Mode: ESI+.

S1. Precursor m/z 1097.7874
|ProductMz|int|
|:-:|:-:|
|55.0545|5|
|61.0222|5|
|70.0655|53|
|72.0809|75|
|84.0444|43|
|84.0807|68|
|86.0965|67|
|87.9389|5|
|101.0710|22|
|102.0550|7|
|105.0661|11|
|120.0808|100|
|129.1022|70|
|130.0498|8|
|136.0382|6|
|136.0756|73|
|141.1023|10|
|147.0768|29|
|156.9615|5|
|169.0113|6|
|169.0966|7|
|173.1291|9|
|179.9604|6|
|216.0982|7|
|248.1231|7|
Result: By mass alone: 147.0768 C5H11N2O3+, 141.1023 C7H13N2O+, 136.0756 C8H10NO+, 130.0498 C5H8NO3+, 129.1022 C6H13N2O+, 120.0808 C8H10N+, 105.0661 C3H9N2O2+, 102.0550 C4H8NO2+, 101.0710 C4H9N2O+, 86.0965 C5H12N+, 84.0807 C5H10N+, 84.0444 C4H6NO+, 72.0809 C4H10N+, 70.0655 C4H8N+, 55.0545 C4H7+. Possible markers: 136.0756 (tyrosine immonium), 120.0808 (phenylalanine immonium), 86.0965 (leucine or isoleucine immonium). It comes off at 6.6 min.

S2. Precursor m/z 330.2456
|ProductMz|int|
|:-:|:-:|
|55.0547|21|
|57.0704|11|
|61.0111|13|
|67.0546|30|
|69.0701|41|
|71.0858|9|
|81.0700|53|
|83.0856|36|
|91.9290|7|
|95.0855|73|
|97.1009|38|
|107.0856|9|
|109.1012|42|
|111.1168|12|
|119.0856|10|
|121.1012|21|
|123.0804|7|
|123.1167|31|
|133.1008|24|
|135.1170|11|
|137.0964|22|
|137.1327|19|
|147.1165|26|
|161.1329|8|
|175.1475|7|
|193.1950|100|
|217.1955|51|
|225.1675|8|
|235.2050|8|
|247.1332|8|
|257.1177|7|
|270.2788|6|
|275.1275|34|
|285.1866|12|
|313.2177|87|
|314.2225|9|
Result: By mass alone: 137.1327 C10H17+, 123.1167 C9H15+, 123.0804 C8H11O+, 121.1012 C9H13+, 119.0856 C9H11+, 111.1168 C8H15+, 109.1012 C8H13+, 107.0856 C8H11+, 97.1009 C7H13+, 95.0855 C7H11+, 83.0856 C6H11+, 81.0700 C6H9+, 71.0858 C5H11+, 69.0701 C5H9+, 67.0546 C5H7+, 57.0704 C4H9+, 55.0547 C4H7+. It comes off at 6.6 min.

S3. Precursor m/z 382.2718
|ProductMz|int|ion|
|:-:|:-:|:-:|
|57.0703|5|C4H9+|
|60.0447|3||
|67.0545|6|C5H7+|
|69.0703|16|C5H9+|
|81.0699|21|C6H9+|
|83.0856|13|C6H11+|
|85.0288|4||
|95.0854|26|C7H11+|
|97.1012|16|C7H13+|
|109.1011|18|C8H13+|
|129.0522|5||
|157.8642|3||
|171.0627|5||
|251.1022|4||
|252.1050|6||
|265.2720|17||
|266.2838|100||
|267.2868|5||
|284.2939|97|C18H38NO+|
|285.2970|6||
|304.2079|3||
Result: [M+H]+ of SPBP 18:0;O2, C18H40NO5P. It comes off at 6.6 min.

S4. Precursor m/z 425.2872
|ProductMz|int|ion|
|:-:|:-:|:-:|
|141.0043|2||
|171.0628|7|C6H12NaO4+|
|173.0778|2||
|215.0891|46|C8H16NaO5+|
|217.1046|5|C8H18NaO5+|
|253.9364|1||
|425.2875|100|C22H42NaO6+ (precursor)|
Result: C22H42NaO6+; most likely C22H42O6 as [M+Na]+. No structure assigned. It comes off at 6.6 min.

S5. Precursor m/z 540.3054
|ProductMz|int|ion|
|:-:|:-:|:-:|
|86.0964|16|C5H12N+|
|104.1069|100|C5H14NO+|
|105.1100|3||
|146.9816|18|C2H5NaO4P+|
|335.2574|3||
|481.2320|36|C23H39NaO7P+|
|482.2347|4||
|540.3037|7|C26H48NNaO7P+ (precursor)|
Result: C26H48NNaO7P+; most likely C26H48NO7P as [M+Na]+. No structure assigned. Likely class: Glycerophospholipids. It comes off at 6.7 min.

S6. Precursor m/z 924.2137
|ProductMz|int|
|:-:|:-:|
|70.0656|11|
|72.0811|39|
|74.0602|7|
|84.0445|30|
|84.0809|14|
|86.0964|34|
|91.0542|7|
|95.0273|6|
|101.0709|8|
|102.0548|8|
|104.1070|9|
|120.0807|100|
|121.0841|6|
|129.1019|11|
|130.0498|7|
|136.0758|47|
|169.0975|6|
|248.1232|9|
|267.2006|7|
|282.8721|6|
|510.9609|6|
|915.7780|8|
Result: By mass alone: 169.0975 C8H13N2O2+, 136.0758 C8H10NO+, 130.0498 C5H8NO3+, 129.1019 C6H13N2O+, 120.0807 C8H10N+, 104.1070 C5H14NO+, 102.0548 C4H8NO2+, 101.0709 C4H9N2O+, 91.0542 C7H7+, 86.0964 C5H12N+, 84.0809 C5H10N+, 84.0445 C4H6NO+, 74.0602 C3H8NO+, 72.0811 C4H10N+, 70.0656 C4H8N+. Possible markers: 136.0758 (tyrosine immonium), 120.0807 (phenylalanine immonium), 86.0964 (leucine or isoleucine immonium). It comes off at 6.7 min.

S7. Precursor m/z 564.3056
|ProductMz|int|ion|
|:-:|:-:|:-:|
|86.0964|16|C5H12N+|
|104.1069|100|C5H14NO+|
|146.9817|15|C2H5NaO4P+|
|505.2319|32|C25H39NaO7P+|
|506.2353|4||
|564.3059|4|C28H48NNaO7P+ (precursor)|
Result: A weak lead: LPC 20:5, C28H48NO7P, [M+Na]+. It comes off at 6.7 min.

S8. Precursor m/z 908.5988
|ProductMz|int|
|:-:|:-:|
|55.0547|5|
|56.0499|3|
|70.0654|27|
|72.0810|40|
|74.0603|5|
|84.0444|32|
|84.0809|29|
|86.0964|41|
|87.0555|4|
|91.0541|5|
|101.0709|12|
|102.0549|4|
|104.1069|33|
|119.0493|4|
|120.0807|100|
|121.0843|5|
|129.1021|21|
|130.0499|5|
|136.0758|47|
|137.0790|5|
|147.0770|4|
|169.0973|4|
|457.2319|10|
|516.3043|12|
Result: By mass alone: 136.0758 C8H10NO+, 130.0499 C5H8NO3+, 129.1021 C6H13N2O+, 120.0807 C8H10N+, 104.1069 C5H14NO+, 101.0709 C4H9N2O+, 86.0964 C5H12N+, 84.0809 C5H10N+, 84.0444 C4H6NO+, 72.0810 C4H10N+, 70.0654 C4H8N+. Possible markers: 136.0758 (tyrosine immonium), 120.0807 (phenylalanine immonium), 104.1069 (choline). It comes off at 6.7 min.

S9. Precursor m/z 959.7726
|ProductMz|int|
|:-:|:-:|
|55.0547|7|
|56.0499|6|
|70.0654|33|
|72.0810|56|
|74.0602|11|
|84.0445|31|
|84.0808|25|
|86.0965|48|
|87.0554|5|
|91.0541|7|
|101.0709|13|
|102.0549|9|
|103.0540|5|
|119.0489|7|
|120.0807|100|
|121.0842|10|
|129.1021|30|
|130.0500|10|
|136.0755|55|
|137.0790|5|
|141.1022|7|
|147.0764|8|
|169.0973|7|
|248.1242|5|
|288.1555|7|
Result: By mass alone: 169.0973 C8H13N2O2+, 147.0764 C5H11N2O3+, 141.1022 C7H13N2O+, 136.0755 C8H10NO+, 130.0500 C5H8NO3+, 129.1021 C6H13N2O+, 120.0807 C8H10N+, 103.0540 C8H7+, 102.0549 C4H8NO2+, 101.0709 C4H9N2O+, 91.0541 C7H7+, 86.0965 C5H12N+, 84.0808 C5H10N+, 84.0445 C4H6NO+, 74.0602 C3H8NO+, 72.0810 C4H10N+, 70.0654 C4H8N+, 56.0499 C3H6N+, 55.0547 C4H7+. Possible markers: 136.0755 (tyrosine immonium), 120.0807 (phenylalanine immonium), 86.0965 (leucine or isoleucine immonium). It comes off at 6.8 min.

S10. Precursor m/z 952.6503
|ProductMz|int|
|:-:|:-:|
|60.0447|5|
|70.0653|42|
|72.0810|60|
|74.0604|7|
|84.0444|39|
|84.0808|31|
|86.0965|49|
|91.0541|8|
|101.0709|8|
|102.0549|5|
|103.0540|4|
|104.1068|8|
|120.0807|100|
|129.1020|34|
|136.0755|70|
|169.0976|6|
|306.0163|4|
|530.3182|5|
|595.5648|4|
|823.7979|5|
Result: By mass alone: 169.0976 C8H13N2O2+, 136.0755 C8H10NO+, 129.1020 C6H13N2O+, 120.0807 C8H10N+, 104.1068 C5H14NO+, 102.0549 C4H8NO2+, 101.0709 C4H9N2O+, 91.0541 C7H7+, 86.0965 C5H12N+, 84.0808 C5H10N+, 84.0444 C4H6NO+, 74.0604 C3H8NO+, 72.0810 C4H10N+, 70.0653 C4H8N+. Possible markers: 136.0755 (tyrosine immonium), 120.0807 (phenylalanine immonium), 86.0965 (leucine or isoleucine immonium). It comes off at 6.8 min.

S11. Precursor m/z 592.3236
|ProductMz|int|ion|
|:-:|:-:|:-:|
|72.0807|4|C4H10N+|
|86.0965|25|C5H12N+|
|104.1069|100|C5H14NO+|
|146.9818|30|C2H5NaO4P+|
|184.0725|15||
|206.0551|40|C5H14NNaO4P+|
|281.8889|6||
|304.0926|11|C10H20NNaO6P+|
|321.0956|8||
|334.1023|7|C11H22NNaO7P+|
|375.1183|9|C14H25NaO8P+|
|390.1638|5|C15H30NNaO7P+|
Result: A weak lead: LPC 18:1;O3, C26H52NO10P, [M+Na]+. Another ion of the same compound would help confirm this. It comes off at 6.8 min.

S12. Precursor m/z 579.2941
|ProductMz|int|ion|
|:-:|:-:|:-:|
|57.0705|4||
|67.0544|23|C5H7+|
|69.0701|5|C5H9+|
|79.0545|4||
|81.0700|28|C6H9+|
|83.0856|7|C6H11+|
|86.0963|5||
|93.0698|4||
|95.0855|34|C7H11+|
|98.9840|49|H4O4P+|
|104.1070|48||
|107.0857|5|C8H11+|
|109.0282|7|C6H5O2+|
|109.1011|20|C8H13+|
|121.1011|4|C9H13+|
|123.1168|4|C9H15+|
|126.0748|3||
|135.1165|6|C10H15+|
|147.1175|5|C11H15+|
|149.1322|5|C11H17+|
|155.0104|100|C3H8O5P+|
|163.1482|5|C12H19+|
|175.1476|3||
|184.0740|23||
|245.2265|14|C18H29+|
|263.2361|14|C18H31O+|
|284.2083|3||
|337.2737|42|C21H37O3+|
|338.2780|4||
|418.4459|4||
|447.3477|4||
Result: A weak lead: LPI 18:2, C27H49O12P, [M+H-H2O]+. It comes off at 6.8 min.

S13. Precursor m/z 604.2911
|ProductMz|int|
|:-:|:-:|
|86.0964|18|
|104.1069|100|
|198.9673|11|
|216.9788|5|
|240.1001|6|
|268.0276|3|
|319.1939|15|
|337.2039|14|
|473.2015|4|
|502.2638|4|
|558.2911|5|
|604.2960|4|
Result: By mass alone: 104.1069 C5H14NO+, 86.0964 C5H12N+. Possible markers: 104.1069 (choline), 86.0964 (leucine or isoleucine immonium). It comes off at 6.9 min.

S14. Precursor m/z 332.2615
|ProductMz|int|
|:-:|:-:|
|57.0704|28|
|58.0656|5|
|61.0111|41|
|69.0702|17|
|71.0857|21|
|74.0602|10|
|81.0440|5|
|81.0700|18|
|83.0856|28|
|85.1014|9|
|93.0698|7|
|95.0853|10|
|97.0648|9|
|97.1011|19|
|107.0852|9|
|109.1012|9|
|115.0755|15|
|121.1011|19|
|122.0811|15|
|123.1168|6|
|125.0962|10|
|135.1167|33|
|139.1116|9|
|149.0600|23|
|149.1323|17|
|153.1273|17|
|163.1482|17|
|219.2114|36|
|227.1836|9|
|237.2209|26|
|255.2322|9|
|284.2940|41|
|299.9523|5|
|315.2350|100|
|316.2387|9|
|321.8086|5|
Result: Mass differences fit NH3 to 315.2350. Ranked ion formulas (unconfirmed): C18H38NO2S+ (96% of fragment height). Top candidate: [M+H]+ of C18H37NO2S. If C18H38NO2S+: fragment formulas: 315.2350 C18H35O2S+, 284.2940 C18H38NO+, 255.2322 C16H31O2+, 237.2209 C16H29O+, 227.1836 C14H27S+, 219.2114 C16H27+, 163.1482 C12H19+, 153.1273 C10H17O+, 149.1323 C11H17+, 139.1116 C9H15O+, 135.1167 C10H15+, 125.0962 C8H13O+, 123.1168 C9H15+, 121.1011 C9H13+, 115.0755 C6H11O2+, 109.1012 C8H13+, 107.0852 C8H11+, 97.1011 C7H13+, 97.0648 C6H9O+, 95.0853 C7H11+, 93.0698 C7H9+, 85.1014 C6H13+, 83.0856 C6H11+, 81.0700 C6H9+, 74.0602 C3H8NO+, 71.0857 C5H11+, 69.0702 C5H9+, 61.0111 C2H5S+, 58.0656 C3H8N+, 57.0704 C4H9+. It comes off at 6.9 min.

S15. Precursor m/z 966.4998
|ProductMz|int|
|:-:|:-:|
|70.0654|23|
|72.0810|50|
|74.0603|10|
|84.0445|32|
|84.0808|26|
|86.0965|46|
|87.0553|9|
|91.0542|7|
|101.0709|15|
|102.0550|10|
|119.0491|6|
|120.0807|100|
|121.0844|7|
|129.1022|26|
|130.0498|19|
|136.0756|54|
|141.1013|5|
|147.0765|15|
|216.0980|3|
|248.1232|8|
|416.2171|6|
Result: By mass alone: 147.0765 C5H11N2O3+, 136.0756 C8H10NO+, 130.0498 C5H8NO3+, 129.1022 C6H13N2O+, 120.0807 C8H10N+, 102.0550 C4H8NO2+, 101.0709 C4H9N2O+, 91.0542 C7H7+, 87.0553 C3H7N2O+, 86.0965 C5H12N+, 84.0808 C5H10N+, 84.0445 C4H6NO+, 74.0603 C3H8NO+, 72.0810 C4H10N+, 70.0654 C4H8N+. Possible markers: 136.0756 (tyrosine immonium), 120.0807 (phenylalanine immonium), 86.0965 (leucine or isoleucine immonium). It comes off at 6.9 min.

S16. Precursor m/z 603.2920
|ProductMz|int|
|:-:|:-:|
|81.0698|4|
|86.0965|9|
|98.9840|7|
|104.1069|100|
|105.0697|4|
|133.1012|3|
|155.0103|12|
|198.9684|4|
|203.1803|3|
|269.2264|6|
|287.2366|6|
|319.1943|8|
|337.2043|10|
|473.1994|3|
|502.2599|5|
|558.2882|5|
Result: Ion formula probably C29H48O11P+. Some main peaks are unassigned, so the spectrum may be mixed. It comes off at 6.9 min.

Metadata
Sample origin: Homo sapiens
MS platform: Q Exactive
Material: serum (NIST SRM 1950)
Method: Kinetex 2.6 um C18
Dose: dilution factor 1
Extract: 80% ethanol
Dataset: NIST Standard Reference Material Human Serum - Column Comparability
Tags: GNPS, NIST, Serum, Chromatography
